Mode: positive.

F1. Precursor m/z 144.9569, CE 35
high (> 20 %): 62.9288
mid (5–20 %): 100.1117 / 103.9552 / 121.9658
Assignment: Reads as inorganic or metal-containing ion. (p = 0.80) The spectrum may be mixed. Observed at 693 s.

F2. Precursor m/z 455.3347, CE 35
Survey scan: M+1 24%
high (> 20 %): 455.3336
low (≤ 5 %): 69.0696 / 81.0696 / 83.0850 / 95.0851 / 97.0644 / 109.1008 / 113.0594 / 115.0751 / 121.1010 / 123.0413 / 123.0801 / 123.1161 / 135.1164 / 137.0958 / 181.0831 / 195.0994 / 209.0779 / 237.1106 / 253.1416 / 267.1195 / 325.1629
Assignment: Small ions: 137.0958 C9H13O+, 135.1164 C10H15+, 123.1161 C9H15+, 123.0801 C8H11O+, 121.1010 C9H13+, 115.0751 C6H11O2+, 113.0594 C6H9O2+, 109.1008 C8H13+, 97.0644 C6H9O+, 95.0851 C7H11+, 83.0850 C6H11+, 81.0696 C6H9+, 69.0696 C5H9+. Observed at 685 s.

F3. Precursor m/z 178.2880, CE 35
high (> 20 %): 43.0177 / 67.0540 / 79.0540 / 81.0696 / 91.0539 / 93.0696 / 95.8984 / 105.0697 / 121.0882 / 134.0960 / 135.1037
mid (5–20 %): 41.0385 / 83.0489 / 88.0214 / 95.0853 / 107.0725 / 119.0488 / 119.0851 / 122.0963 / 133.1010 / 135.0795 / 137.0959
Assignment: No annotation. The spectrum may be mixed. Observed at 686 s.

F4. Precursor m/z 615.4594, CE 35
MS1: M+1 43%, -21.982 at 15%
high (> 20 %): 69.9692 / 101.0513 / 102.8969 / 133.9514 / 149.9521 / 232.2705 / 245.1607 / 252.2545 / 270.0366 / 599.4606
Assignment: Composition C36H64NaO6+; not identified further. This scan alone may not settle the call. Some main peaks are unassigned, so the spectrum may be mixed. Observed at 687 s.

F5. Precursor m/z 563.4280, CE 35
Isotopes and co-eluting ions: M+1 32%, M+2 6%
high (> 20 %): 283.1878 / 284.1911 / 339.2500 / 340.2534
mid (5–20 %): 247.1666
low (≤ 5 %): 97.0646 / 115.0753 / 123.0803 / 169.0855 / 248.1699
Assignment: Tentative composition C32H60NaO6+. Another ion of the same compound would help confirm this. Some main peaks are unassigned, so the spectrum may be mixed. Observed at 686 s.

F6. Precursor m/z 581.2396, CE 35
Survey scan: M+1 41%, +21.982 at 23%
high (> 20 %): 241.0969 [C14H13N2O2+] / 253.0968 [C15H13N2O2+] / 283.1075 [C16H15N2O3+] / 295.1076 [C17H15N2O3+] / 297.1234 [C17H17N2O3+]
mid (5–20 %): 225.1019 [C14H13N2O+] / 226.0735 / 255.1127 [C15H15N2O2+] / 299.1390 [C17H19N2O3+] / 463.2131 [C31H29NO3+•] / 537.2516 / 581.2400 [C33H33N4O6+ precursor]
low (≤ 5 %): 213.1022 / 227.1177 [C14H15N2O+] / 229.0973 [C13H13N2O2+] / 237.1020 / 240.0893 / 251.1174 [C16H15N2O+]
Assignment: Tentative composition C33H33N4O6+. (p = 0.56). Observed at 695 s.

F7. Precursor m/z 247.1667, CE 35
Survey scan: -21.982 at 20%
high (> 20 %): 124.0865 [C6H10N3+ (loss of C6H9N3)]
low (≤ 5 %): 148.0866
Assignment: Tentative composition C12H19N6+. (p = 0.74). Observed at 689 s.

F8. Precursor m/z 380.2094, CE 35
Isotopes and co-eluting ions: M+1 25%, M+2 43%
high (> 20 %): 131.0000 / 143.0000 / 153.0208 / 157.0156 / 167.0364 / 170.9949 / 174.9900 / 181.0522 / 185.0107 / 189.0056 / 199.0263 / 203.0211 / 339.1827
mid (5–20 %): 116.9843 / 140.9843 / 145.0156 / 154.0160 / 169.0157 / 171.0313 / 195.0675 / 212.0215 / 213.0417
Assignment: Reads as metal adduct ion. (p = 0.60). Observed at 685 s.

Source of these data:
Species: Homo sapiens
Acquired on: Thermo Orbitrap Fusion Lumos Tribrid
This injection: treatment: CD19 CAR T cell therapy; method: reversed-phase positive; material: bone marrow serum; clinical group: leukemia, long-term responder to CD19 CAR T therapy; time: day 28 after CAR T infusion; outcome: Long-term responders
Study: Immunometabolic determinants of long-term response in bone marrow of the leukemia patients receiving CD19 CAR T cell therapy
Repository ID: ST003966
